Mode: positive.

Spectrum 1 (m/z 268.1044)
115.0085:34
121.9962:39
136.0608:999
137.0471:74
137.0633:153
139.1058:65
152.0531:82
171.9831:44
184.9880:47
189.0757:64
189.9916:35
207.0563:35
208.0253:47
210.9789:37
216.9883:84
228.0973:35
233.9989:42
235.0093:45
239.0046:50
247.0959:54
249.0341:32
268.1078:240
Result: Precursor loses C5H8O4 to 136.0608. C10H14N5O4+; most likely C10H13N5O4 as [M+H]+. No structure assigned. Class: Purine nucleosides. A better scan would help confirm this. Estimated probability 0.91. Observed at 31 s.
Candidates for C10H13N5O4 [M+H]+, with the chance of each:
2'-Deoxyguanosine, N=c1nc(O)c2ncn(C3CC(O)C(CO)O3)c2[nH]1 (13%)
none of these (87%)

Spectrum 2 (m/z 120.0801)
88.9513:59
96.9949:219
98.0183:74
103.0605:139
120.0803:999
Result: Ion formula probably C8H10N+. A better scan would help confirm this. Observed at 43 s.

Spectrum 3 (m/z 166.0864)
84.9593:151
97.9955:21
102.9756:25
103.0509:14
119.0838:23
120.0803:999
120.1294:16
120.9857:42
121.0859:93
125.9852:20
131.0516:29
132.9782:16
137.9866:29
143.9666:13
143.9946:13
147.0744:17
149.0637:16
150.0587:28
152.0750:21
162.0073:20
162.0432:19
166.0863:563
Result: Precursor loses CH2O2 to 120.0803. Likely Phenylalanine, NC(Cc1ccccc1)C(=O)O (C9H11NO2, [M+H]+). Class: Carboxylic acids and derivatives. A better scan would help confirm this. Estimated probability 0.81. Observed at 48 s.
Candidates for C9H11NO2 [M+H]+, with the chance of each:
Phenylalanine, NC(Cc1ccccc1)C(=O)O (81%)
none of these (19%)

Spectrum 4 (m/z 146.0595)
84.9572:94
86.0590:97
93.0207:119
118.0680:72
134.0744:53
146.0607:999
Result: Ion formula probably C9H8NO+. Observed at 59 s.

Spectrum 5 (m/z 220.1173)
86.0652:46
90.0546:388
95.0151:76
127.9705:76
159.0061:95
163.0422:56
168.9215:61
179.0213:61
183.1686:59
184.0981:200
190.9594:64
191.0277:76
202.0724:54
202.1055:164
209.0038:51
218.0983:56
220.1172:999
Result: Precursor loses H2O to 202.1055. C9H18NO5+; most likely C9H17NO5 as [M+H]+. No structure assigned. Observed at 64 s.

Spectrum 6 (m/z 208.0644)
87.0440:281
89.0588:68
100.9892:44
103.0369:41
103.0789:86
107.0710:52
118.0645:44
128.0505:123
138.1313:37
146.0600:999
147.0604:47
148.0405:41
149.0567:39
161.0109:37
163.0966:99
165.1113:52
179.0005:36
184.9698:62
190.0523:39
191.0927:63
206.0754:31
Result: Ion formula probably C7H14NO4S+. A better scan would help confirm this. Observed at 65 s.

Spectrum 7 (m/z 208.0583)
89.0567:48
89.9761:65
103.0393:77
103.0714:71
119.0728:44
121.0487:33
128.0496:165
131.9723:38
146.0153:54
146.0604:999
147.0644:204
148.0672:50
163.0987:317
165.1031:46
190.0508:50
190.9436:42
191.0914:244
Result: Fragments with one fitting formula: 103.0393 C4H7O3+. No confident formula. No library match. Observed at 66 s.

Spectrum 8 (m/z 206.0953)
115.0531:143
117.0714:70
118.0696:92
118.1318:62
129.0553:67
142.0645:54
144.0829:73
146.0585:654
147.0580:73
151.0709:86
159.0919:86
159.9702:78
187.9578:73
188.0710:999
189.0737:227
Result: Fragments with one fitting formula: 142.0645 C10H8N+. No confident formula. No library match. Observed at 100 s.

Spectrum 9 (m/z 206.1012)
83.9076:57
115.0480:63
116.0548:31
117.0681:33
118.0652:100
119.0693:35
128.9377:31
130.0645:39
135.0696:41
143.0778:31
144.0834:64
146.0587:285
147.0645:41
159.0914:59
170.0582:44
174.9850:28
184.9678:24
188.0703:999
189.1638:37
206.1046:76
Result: [M+H]+ of C11H12N2O2; best candidate, uncertain: Tryptophan, NC(Cc1c[nH]c2ccccc12)C(=O)O. What was isolated is the M+1 isotope of that ion. Estimated probability 0.62. Observed at 101 s.

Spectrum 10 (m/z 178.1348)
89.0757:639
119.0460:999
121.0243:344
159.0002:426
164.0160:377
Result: Ion formula probably C10H16N3+. A better scan would help confirm this. Observed at 109 s.

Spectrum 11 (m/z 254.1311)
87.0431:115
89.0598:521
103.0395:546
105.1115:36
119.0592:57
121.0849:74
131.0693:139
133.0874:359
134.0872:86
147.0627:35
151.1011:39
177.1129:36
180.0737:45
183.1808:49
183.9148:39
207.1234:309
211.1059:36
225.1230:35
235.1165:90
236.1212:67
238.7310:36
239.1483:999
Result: No confident formula. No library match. Observed at 114 s.

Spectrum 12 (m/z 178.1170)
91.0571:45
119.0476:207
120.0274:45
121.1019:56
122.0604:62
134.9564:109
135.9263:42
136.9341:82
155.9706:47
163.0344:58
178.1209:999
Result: No confident formula. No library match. Observed at 120 s.

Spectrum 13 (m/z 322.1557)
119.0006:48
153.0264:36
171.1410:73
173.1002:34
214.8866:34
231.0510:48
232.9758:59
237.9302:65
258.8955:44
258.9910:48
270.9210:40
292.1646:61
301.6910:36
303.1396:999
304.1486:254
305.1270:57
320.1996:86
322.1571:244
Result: Ion formula probably C19H20N3O2+. A better scan would help confirm this. Observed at 124 s.

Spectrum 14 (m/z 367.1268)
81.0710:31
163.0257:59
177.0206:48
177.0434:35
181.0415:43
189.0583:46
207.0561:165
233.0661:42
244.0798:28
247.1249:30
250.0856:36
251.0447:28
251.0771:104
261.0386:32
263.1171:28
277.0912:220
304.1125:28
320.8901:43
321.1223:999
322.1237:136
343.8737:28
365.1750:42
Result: Precursor loses CH2O2 to 321.1223. C20H19N2O5+; most likely C20H18N2O5 as [M+H]+. No structure assigned. A better scan would help confirm this. Estimated probability 0.71. Observed at 132 s.

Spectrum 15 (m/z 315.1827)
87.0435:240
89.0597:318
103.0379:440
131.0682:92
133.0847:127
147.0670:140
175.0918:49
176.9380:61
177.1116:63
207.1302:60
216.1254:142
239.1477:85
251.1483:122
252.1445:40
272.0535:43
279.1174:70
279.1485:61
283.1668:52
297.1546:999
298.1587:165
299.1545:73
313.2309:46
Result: Probably not a sample metabolite as such: magnesium adduct ion, MgC15H31O3S+. Estimated probability 0.50. Observed at 132 s.

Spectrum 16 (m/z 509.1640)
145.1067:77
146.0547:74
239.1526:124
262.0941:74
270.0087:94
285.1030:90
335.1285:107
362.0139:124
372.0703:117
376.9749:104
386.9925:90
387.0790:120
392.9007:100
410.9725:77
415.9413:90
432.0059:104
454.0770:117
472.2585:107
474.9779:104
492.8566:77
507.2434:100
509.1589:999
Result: Ion formula probably C22H30NaO12+. A better scan would help confirm this. Observed at 140 s.

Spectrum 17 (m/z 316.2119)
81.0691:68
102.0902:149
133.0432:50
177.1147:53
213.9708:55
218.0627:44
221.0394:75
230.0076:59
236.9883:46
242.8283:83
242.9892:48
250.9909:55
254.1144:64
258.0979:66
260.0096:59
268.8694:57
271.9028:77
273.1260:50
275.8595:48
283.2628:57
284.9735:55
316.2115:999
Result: Composition C16H30NO5+; not identified further. A better scan would help confirm this. Observed at 142 s.

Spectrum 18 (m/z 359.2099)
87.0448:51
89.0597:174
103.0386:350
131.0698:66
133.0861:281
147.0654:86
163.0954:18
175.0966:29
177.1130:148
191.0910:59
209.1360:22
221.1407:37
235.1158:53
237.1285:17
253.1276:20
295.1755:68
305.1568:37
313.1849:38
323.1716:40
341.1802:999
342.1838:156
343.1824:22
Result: Probably not a sample metabolite as such: magnesium adduct ion, MgC17H35O4S+. Estimated probability 0.81. Observed at 145 s.

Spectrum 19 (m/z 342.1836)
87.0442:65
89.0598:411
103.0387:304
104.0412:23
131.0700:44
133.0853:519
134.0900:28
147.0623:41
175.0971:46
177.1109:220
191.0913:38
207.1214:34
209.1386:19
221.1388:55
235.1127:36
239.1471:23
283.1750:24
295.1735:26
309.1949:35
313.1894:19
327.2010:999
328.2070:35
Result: Probably not a sample metabolite as such: magnesium adduct ion, MgC18H28N3S+. Estimated probability 0.64. Observed at 145 s.

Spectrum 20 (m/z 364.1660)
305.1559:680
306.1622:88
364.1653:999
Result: Ion formula probably C21H22N3O3+. A better scan would help confirm this. Observed at 146 s.

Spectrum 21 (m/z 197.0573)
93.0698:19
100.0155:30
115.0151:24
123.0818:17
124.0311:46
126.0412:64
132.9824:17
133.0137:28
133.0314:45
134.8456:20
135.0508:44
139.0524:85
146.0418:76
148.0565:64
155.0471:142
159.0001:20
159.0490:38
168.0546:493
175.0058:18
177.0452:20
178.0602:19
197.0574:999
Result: Precursor loses C2H2O to 155.0471. Ion formula probably C11H10NaO2+. Another ion of the same compound would help confirm this. Estimated probability 0.76. Observed at 146 s.

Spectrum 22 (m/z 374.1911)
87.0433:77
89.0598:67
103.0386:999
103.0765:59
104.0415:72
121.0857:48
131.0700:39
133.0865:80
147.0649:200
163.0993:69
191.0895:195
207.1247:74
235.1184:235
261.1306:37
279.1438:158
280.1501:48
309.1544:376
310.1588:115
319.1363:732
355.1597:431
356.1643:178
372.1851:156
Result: Fragments with one fitting formula: 133.0865 C6H13O3+, 103.0386 C4H7O3+, 87.0433 C4H7O2+. No confident formula. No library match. Observed at 147 s.

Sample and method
Source: Homo sapiens
Instrument: maXis
Study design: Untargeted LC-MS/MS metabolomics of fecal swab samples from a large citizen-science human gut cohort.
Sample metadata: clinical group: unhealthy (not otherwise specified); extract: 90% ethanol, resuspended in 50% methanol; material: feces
Study: AmericanGut3K dataset
Repository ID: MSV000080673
